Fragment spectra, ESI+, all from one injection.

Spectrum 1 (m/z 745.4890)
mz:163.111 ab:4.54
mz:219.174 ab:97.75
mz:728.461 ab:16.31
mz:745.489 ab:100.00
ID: Tentatively CC(C)(C)c1cc(Cn2c(=O)n(Cc3cc(C(C)(C)C)c(O)c(C(C)(C)C)c3)c(=O)n(Cc3cc(C(C)(C)C)c(O)c(C(C)(C)C)c3)c2=O)ccc1O (C44H61N3O6, [M+NH4]+). (p = 0.67). Eluted at 4.3 min.
Peak formulas, by exact mass: 163.111 C11H15O+; 219.174 C15H23O+; 728.461 C44H62N3O6+ loss of NH3; 745.489 C44H65N4O6+ (precursor)
Chance of each structure for C44H61N3O6 [M+NH4]+: CC(C)(C)c1cc(Cn2c(=O)n(Cc3cc(C(C)(C)C)c(O)c(C(C)(C)C)c3)c(=O)n(Cc3cc(C(C)(C)C)c(O)c(C(C)(C)C)c3)c2=O)ccc1O (0.67); something else (0.33)

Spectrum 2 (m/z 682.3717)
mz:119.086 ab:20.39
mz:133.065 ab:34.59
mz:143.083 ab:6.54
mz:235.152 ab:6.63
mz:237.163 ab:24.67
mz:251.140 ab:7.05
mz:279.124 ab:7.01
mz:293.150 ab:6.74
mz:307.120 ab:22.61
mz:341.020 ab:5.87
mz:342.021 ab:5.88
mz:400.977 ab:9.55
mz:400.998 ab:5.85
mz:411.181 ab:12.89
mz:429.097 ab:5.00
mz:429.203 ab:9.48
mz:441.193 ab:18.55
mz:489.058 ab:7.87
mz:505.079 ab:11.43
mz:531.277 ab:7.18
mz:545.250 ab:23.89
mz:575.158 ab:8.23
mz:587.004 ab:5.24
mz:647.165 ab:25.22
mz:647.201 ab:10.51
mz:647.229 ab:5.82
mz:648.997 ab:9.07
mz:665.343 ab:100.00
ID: Fragments with one fitting formula: 119.086 C9H11+. Tentative formulas, best first: C34H56N3O9S+ 0.08. Eluted at 4.3 min.

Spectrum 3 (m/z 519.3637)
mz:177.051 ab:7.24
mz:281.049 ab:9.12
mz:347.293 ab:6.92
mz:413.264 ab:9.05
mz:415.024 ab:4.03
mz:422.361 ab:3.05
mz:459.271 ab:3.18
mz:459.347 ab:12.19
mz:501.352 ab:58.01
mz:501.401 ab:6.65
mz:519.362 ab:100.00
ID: Best ion formula, uncertain: C29H52NaO6+. A better scan would help confirm this. (p = 0.74). Eluted at 4.4 min.
Peak formulas, by exact mass: 177.051 C8H10NaO3+; 501.352 C29H50NaO5+ loss of H2O; 519.362 C29H52NaO6+ (precursor)
Chance of each structure for C29H52O6 [M+Na]+: CCCCCCCCCCCCCCCCC(O)CC1CC(O)CC2(CC3OC(=O)CCC3O2)O1 (in silico) (0.11); something else (0.89)

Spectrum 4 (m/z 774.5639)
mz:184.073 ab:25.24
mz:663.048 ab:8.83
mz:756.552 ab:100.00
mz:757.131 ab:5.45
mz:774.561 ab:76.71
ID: Likely the lipid PC 34:2;O (C42H80NO9P, [M+H]+). (p = 0.74). Eluted at 4.4 min.
Peak formulas, by exact mass: 184.073 C5H15NO4P+; 756.552 C42H79NO8P+ loss of H2O; 774.561 C42H81NO9P+ (precursor)

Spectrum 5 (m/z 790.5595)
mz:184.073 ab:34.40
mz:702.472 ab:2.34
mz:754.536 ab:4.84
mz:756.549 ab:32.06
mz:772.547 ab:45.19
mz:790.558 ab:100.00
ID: Best ion formula, uncertain: C42H81NO10P+. (p = 0.69). Eluted at 4.4 min.
Peak formulas, by exact mass: 184.073 C5H15NO4P+; 702.472 C37H69NO9P+ loss of C5H12O; 754.536 C42H77NO8P+ loss of 2 H2O; 772.547 C42H79NO9P+ loss of H2O; 790.558 C42H81NO10P+ (precursor)

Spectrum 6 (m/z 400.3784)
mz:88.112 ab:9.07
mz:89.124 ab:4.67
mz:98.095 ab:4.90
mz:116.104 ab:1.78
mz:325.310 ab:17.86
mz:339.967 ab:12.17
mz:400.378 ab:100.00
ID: Likely formula C24H49NO3 ([M+H]+, ion C24H50NO3+). A better scan would help confirm this. (p = 0.72). Eluted at 4.4 min.
Peak formulas, by exact mass: 88.112 C5H14N+; 325.310 C21H41O2+ loss of C3H9NO; 400.378 C24H50NO3+ (precursor)

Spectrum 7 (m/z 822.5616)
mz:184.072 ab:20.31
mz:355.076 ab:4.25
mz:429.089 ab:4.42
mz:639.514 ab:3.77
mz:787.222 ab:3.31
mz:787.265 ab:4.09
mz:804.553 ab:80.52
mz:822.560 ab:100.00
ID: Likely the lipid PC 38:6;O (C46H80NO9P, [M+H]+). (p = 0.78). Eluted at 4.4 min.
Peak formulas, by exact mass: 184.072 C5H15NO4P+; 804.553 C46H79NO8P+ loss of H2O; 822.560 C46H81NO9P+ (precursor)

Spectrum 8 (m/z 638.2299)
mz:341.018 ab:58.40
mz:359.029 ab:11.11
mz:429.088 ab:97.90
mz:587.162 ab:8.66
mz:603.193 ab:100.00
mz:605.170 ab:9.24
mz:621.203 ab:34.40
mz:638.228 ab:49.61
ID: Reads as siloxane background ion. (p = 0.95). Eluted at 4.5 min.

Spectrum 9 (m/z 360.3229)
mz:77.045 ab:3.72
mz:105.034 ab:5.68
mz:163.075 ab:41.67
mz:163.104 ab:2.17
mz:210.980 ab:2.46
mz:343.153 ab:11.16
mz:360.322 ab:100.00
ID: Composition C22H43NNaO+; not identified further. This ion alone may not settle the call. Eluted at 4.6 min.

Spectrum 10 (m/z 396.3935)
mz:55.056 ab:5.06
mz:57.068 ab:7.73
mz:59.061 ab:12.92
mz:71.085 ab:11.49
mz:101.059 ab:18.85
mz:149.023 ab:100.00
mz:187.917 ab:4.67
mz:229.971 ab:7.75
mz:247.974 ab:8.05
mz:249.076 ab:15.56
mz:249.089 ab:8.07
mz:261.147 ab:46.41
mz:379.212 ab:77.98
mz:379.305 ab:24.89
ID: Fragments with one fitting formula: 71.085 C5H11+, 59.061 C2H7N2+. Eluted at 4.6 min.

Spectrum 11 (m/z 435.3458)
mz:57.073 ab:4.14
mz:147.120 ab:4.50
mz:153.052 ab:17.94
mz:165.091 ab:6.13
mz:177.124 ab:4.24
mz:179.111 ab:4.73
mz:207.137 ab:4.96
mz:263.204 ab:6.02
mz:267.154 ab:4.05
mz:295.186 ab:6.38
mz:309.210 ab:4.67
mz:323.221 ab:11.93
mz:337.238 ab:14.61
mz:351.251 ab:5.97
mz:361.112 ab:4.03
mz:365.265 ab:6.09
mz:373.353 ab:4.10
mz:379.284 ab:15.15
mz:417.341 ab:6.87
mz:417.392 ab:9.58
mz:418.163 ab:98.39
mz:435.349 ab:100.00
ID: Best ion formula, uncertain: C27H47O4+. A better scan would help confirm this. Eluted at 4.6 min.

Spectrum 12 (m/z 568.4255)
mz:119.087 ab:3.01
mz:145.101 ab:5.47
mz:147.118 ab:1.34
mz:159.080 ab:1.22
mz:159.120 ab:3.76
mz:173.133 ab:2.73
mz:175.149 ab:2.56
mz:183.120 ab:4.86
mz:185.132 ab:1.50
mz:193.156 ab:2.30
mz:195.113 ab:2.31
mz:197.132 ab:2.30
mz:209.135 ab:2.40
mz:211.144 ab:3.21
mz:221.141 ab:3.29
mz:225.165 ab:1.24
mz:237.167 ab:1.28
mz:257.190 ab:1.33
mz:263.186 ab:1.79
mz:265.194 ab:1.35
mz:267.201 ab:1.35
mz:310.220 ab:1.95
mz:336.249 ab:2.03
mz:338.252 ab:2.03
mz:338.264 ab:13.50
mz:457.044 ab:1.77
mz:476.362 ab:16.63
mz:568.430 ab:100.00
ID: Fragments with one fitting formula: 173.133 C13H17+, 147.118 C11H15+, 145.101 C11H13+. Eluted at 4.6 min.

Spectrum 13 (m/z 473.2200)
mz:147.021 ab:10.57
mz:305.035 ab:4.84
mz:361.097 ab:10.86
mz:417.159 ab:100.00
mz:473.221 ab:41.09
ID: Losses from the precursor: C4H8 to 417.159. Tentative formulas, best first: C23H39O6P2+ 0.28. Eluted at 4.7 min.

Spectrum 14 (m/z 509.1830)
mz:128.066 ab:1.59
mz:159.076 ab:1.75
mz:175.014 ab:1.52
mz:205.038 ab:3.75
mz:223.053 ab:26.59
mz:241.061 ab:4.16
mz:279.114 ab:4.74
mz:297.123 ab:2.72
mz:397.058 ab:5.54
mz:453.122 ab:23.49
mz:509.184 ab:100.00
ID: Reads as metal adduct ion. (p = 0.66). Eluted at 4.8 min.

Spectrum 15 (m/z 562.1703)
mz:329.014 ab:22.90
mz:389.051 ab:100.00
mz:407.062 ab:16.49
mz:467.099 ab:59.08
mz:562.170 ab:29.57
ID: Tentative formulas, best first: C30H28NO10+ 0.19. Eluted at 4.8 min.

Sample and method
Run type: pooled QC
Title: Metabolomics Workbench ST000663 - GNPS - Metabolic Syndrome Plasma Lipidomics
